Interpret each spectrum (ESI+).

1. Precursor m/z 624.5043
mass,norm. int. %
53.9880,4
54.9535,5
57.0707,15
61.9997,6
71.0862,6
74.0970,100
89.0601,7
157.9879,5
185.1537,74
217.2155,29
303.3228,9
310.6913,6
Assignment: Low-mass fragments fit 89.0601 C4H9O2+, 74.0970 C4H12N+, 71.0862 C5H11+. RT 11.4 min.

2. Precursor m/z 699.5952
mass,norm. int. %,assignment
55.0184,6,C3H3O+
57.0705,42,C4H9+
69.0704,7,C5H9+
71.0861,42,C5H11+
73.0290,18,C3H5O2+
77.0062,11,C2H5OS+
83.0860,8,C6H11+
85.1017,25,C6H13+
89.0058,3,
97.1017,8,C7H13+
99.1169,4,
105.0008,100,C3H5O2S+
111.1170,4,C8H15+
123.0111,5,C3H7O3S+
Assignment: Tentative composition C42H83O5S+. RT 13.4 min.

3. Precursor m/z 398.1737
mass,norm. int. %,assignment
74.0970,11,
111.0480,5,
112.1417,5,
252.7530,5,
303.3277,9,
357.1467,100,C20H17N6O+
Assignment: Tentative composition C22H20N7O+. RT 12.3 min.

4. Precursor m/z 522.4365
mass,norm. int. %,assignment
57.0707,13,C4H9+
71.0859,5,C5H11+
74.0971,41,C4H12N+
87.0447,5,C4H7O2+
89.0600,6,
117.8732,3,
171.1381,100,C10H19O2+
Assignment: Tentative composition C28H60NO7+. RT 11.3 min.

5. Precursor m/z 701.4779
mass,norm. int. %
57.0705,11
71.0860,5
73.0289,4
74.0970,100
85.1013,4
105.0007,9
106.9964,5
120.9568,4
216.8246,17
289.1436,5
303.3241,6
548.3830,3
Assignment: Low-mass fragments fit 74.0970 C4H12N+, 71.0860 C5H11+. RT 13.5 min.

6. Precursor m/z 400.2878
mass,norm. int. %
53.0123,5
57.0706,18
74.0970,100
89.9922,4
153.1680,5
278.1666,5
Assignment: Low-mass fragments fit 74.0970 C4H12N+. Candidate ion formulas, none certain: C22H42NO3S+ (43% of fragment height). RT 11.7 min.

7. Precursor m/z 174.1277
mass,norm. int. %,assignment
73.0289,5,
84.0817,1,C5H10N+
87.1112,1,
102.0917,6,
106.0652,2,C7H8N+
111.0554,1,
118.0653,10,C8H8N+
130.0661,1,C9H8N+
132.0808,23,C9H10N+
133.0638,1,
138.1263,1,
144.0810,4,C10H10N+
145.0885,4,C10H11N+•
146.0967,4,C10H12N+
158.0968,4,C11H12N+
159.1039,8,C11H13N+•
174.1278,100,C12H16N+ (precursor)
Assignment: Likely 2,2,4-Trimethyl-1,2-dihydroquinoline, CC1=CC(C)(C)Nc2ccccc21 or a close isomer (C12H15N, [M+H]+). RT 13.5 min.
Structure candidates for C12H15N [M+H]+, most likely first: 2,2,4-Trimethyl-1,2-dihydroquinoline, CC1=CC(C)(C)Nc2ccccc21 (0.38); other (0.62)

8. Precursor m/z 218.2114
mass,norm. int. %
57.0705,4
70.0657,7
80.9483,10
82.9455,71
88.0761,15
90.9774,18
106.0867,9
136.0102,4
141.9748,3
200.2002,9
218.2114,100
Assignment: The ion is C12H28NO2+. RT 13.9 min.

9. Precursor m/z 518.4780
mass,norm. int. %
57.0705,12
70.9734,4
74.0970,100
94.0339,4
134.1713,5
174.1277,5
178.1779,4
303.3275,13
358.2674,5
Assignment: Candidate ion formulas, none certain: C30H64NO5+ (53% of fragment height). Assuming C30H64NO5+: assigned ions: 174.1277 C12H16N+, 57.0705 C4H9+. RT 11.8 min.

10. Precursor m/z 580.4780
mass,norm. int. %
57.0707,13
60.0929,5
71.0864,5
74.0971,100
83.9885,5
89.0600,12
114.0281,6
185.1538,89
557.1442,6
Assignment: Candidate ion formulas, none certain: C31H66NO8+ (60% of fragment height). Assuming C31H66NO8+: peaks explained: 185.1538 C11H21O2+, 71.0864 C5H11+, 57.0707 C4H9+. RT 11.4 min.

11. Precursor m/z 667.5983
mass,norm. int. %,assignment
57.0705,10,C4H9+
74.0970,100,C4H12N+
90.0552,7,C3H8NO2+
171.0135,4,
340.2858,4,
Assignment: Tentative composition C40H79N2O5+. RT 11.5 min.

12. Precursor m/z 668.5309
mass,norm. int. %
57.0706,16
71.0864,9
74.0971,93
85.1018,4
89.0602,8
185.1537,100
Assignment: Candidate ion formulas, none certain: C35H74NO10+ (66% of fragment height). Assuming C35H74NO10+: peaks explained: 185.1537 C11H21O2+, 71.0864 C5H11+, 57.0706 C4H9+. RT 11.3 min.

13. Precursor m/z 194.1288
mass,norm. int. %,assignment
55.0551,8,C4H7+
79.8850,6,
81.0179,6,
82.0656,7,C5H8N+
84.0812,18,C5H10N+
112.0759,21,C6H10NO+
152.9297,6,
181.8086,6,
194.1290,100,C10H16N3O+ (precursor)
Assignment: Likely formula C10H15N3O ([M+H]+, ion C10H16N3O+). RT 15.8 min.

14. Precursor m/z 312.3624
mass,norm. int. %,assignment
57.0705,4,C4H9+
60.0815,10,C3H10N+
62.0437,2,
71.0861,3,C5H11+
74.0969,5,C4H12N+
135.8899,2,
210.7768,2,
214.0200,2,
224.8005,2,
303.3284,6,
312.3624,100,C21H46N+ (precursor)
Assignment: Tentative composition C21H46N+. RT 12.0 min.
Structure candidates for C21H46N [M]+, most likely first: trimethyl(octadecyl)azanium, CCCCCCCCCCCCCCCCCC[N+](C)(C)C (0.30); other (0.70)

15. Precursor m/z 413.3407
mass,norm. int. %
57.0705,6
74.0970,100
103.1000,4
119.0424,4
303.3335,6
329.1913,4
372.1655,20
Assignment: Low-mass fragments fit 74.0970 C4H12N+, 57.0705 C4H9+. RT 13.6 min.

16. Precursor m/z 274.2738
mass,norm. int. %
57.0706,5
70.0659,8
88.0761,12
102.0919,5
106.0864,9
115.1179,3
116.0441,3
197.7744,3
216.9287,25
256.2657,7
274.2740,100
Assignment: Tentatively Lauryldiethanolamine, CCCCCCCCCCCCN(CCO)CCO or a related isomer (C16H35NO2, [M+H]+). RT 12.3 min.

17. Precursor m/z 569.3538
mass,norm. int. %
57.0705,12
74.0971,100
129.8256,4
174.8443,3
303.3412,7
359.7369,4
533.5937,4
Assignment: Low-mass fragments fit 74.0971 C4H12N+, 57.0705 C4H9+. RT 11.5 min.

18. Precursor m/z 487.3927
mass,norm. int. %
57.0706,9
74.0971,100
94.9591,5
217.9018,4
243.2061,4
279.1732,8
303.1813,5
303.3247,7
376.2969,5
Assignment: Low-mass fragments fit 74.0971 C4H12N+. Candidate ion formulas, none certain: C27H55N2O3S+ (34% of fragment height). RT 11.5 min.

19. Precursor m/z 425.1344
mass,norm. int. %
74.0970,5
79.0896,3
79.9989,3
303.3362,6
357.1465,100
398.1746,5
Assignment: Low-mass fragments fit 74.0970 C4H12N+. Candidate ion formulas, none certain: C22H21N2O7+ (56% of fragment height). RT 12.0 min.

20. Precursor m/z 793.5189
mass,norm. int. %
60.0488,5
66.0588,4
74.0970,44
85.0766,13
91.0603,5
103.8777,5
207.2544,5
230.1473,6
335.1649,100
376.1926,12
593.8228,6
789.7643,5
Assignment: Low-mass fragments fit 85.0766 C4H9N2+, 74.0970 C4H12N+. RT 11.8 min.

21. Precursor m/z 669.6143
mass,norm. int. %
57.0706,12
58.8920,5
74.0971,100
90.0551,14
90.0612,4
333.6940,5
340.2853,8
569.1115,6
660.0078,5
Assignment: Low-mass fragments fit 90.0551 C3H8NO2+, 74.0971 C4H12N+. Candidate ion formulas, none certain: C40H81N2O5+ (53% of fragment height). RT 13.2 min.

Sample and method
Source given for the study: environmental samples
Instrument: Q Exactive HF
Preparation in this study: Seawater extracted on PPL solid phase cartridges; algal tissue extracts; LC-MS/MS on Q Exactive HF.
Sample: extract: PPL solid phase extraction; material: seawater dissolved organic matter; setting: kelp forest site 1; water position: Mid_water
Study: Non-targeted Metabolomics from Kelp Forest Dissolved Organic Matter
